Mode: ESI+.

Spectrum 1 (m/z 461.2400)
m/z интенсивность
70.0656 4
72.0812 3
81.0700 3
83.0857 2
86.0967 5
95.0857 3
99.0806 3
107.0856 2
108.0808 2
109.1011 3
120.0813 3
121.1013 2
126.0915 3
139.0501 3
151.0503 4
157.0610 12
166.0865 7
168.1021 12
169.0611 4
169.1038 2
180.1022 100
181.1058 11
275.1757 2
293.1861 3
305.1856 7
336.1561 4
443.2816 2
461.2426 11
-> Formula candidates: C23H33N4O6+ 0.27. By mass alone: 157.0610 C6H9N2O3+, 86.0967 C5H12N+. RT = 174 s

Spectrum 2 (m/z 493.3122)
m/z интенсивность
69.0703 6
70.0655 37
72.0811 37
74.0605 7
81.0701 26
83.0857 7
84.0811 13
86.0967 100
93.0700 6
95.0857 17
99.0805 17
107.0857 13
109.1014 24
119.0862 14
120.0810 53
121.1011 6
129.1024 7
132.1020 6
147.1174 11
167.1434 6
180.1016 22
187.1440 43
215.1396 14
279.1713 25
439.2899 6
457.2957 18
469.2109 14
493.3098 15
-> Formula candidates: C23H45N2O9+ 0.17. By mass alone: 167.1434 C11H19O+, 147.1174 C11H15+, 129.1024 C6H13N2O+, 121.1011 C9H13+, 120.0810 C8H10N+, 119.0862 C9H11+, 109.1014 C8H13+, 107.0857 C8H11+, 95.0857 C7H11+, 93.0700 C7H9+, 86.0967 C5H12N+, 84.0811 C5H10N+, 83.0857 C6H11+, 81.0701 C6H9+, 74.0605 C3H8NO+, 72.0811 C4H10N+, 70.0655 C4H8N+, 69.0703 C5H9+. Commonly read as 120.0810 (phenylalanine immonium), 86.0967 (leucine or isoleucine immonium), 70.0655 (proline immonium), though other structures fit. RT = 174 s

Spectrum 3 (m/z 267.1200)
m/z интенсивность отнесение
55.0549 18 C4H7+
56.9654 21
81.0700 27 C6H9+
83.0857 22 C6H11+
93.0700 21 C7H9+
95.0857 26 C7H11+
97.0650 17 C6H9O+
107.0857 23 C8H11+
123.1169 19 C9H15+
125.0597 19 C7H9O2+
126.0914 23
133.1017 18 C10H13+
135.1166 20 C10H15+
137.0600 24 C8H9O2+
145.1015 27 C11H13+
153.0550 36 C8H9O3+
163.1125 39 C11H15O+
175.1123 10 C12H15O+ (H5NaO4 lost)
180.1021 26
189.0919 19 C12H13O2+ (H7NaO3 lost)
203.1069 43
207.1015 22 C12H15O3+ (H5NaO2 lost)
208.0962 36
223.1328 30
231.1023 10
249.1131 38
249.1850 19
267.1209 100 C12H20NaO5+ precursor
-> Best ion formula, uncertain: C12H20NaO5+. The call may need more than this one scan. RT = 175 s

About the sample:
Source: Rattus norvegicus
MS platform: Q Exactive
Study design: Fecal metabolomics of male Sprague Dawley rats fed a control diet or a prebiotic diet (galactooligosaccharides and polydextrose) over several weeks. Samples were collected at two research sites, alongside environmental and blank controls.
Material: feces
Dataset: ONR RatStudy
MassIVE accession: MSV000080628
